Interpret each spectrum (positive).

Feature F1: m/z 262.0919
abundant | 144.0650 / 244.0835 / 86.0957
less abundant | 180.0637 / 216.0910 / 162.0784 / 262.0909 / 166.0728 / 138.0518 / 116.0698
Tentative composition C10H16NO7+. It comes off at 33 s.
Peaks: 86.0957: C5H12N+ (C5H4O7 lost); 116.0698: C5H10NO2+ (C5H6O5 lost); 144.0650: C6H10NO3+ (C4H6O4 lost); 262.0909: precursor
Ranked candidates for C10H15NO7 [M+H]+: 2-(3-carboxypropanoylamino)hexanedioic acid, O=C(O)CCCC(NC(=O)CCC(=O)O)C(=O)O: 38%; none of these: 62%

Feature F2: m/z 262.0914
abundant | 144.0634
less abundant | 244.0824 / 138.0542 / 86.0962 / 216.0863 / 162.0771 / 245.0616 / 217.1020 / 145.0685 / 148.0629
Precursor loses CH2O2 to 216.0863. Small ions: 162.0771 C7H8N5+, 86.0962 C5H12N+. No formula scored well. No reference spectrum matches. It comes off at 34 s.

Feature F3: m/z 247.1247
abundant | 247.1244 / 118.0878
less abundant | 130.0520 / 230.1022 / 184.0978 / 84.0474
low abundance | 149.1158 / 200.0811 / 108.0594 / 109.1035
No formula scored well. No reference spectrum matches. It comes off at 37 s.

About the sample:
Species: Homo sapiens
Instrument: maXis impact HD
Study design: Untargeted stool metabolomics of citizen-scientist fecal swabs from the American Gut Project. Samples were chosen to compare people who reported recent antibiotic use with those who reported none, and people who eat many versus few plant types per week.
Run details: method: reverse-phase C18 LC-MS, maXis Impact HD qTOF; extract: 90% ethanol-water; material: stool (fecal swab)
Project: American Gut Phase 1 - Metabolomics
